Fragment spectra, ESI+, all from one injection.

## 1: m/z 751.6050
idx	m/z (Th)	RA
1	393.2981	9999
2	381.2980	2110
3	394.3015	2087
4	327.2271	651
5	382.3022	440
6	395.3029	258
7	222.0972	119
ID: Tentative formulas, best first: C40H83N2O10+ 0.26. tR 16.0 min.

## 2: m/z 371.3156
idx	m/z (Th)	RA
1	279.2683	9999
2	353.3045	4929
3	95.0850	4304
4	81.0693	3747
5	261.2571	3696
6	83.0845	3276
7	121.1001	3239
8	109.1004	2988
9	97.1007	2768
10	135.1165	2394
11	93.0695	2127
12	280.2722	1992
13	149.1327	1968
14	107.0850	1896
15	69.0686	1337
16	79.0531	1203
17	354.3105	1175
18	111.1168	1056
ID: Tentatively the lipid MG 19:1 (C22H42O4, [M+H]+). tR 15.8 min.
Assigned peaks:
  353.3045: C22H41O3+ loss of H2O
  279.2683: C19H35O+ loss of C3H8O3
  261.2571: C19H33+ loss of C3H10O4
  149.1327: C11H17+
  135.1165: C10H15+
  121.1001: C9H13+
  111.1168: C8H15+
  109.1004: C8H13+
  107.0850: C8H11+
  97.1007: C7H13+
  95.0850: C7H11+
  93.0695: C7H9+
  83.0845: C6H11+
  81.0693: C6H9+
  79.0531: C6H7+
  69.0686: C5H9+

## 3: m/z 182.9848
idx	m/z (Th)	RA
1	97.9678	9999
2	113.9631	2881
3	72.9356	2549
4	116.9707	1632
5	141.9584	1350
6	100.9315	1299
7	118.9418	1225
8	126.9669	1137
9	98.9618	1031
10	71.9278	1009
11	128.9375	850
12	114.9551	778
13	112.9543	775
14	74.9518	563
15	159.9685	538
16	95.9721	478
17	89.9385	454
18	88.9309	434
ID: Reads as inorganic or metal-containing ion. tR 23.1 min.

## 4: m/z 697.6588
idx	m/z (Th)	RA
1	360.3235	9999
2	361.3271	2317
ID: Composition C44H86N2NaO2+; not identified further. tR 17.7 min.

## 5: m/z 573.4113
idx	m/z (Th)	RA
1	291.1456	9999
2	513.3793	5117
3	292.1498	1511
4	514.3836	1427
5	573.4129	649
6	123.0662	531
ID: Tentative formulas, best first: C30H57N2O8+ 0.14. tR 13.2 min.

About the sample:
Sample origin: Burkholderia cenocepacia
Instrument: impact II
Strain: J2315
Method: positive mode, impact II
Genotype: wild type
Medium: synthetic CF sputum medium (SCFM2)
Title: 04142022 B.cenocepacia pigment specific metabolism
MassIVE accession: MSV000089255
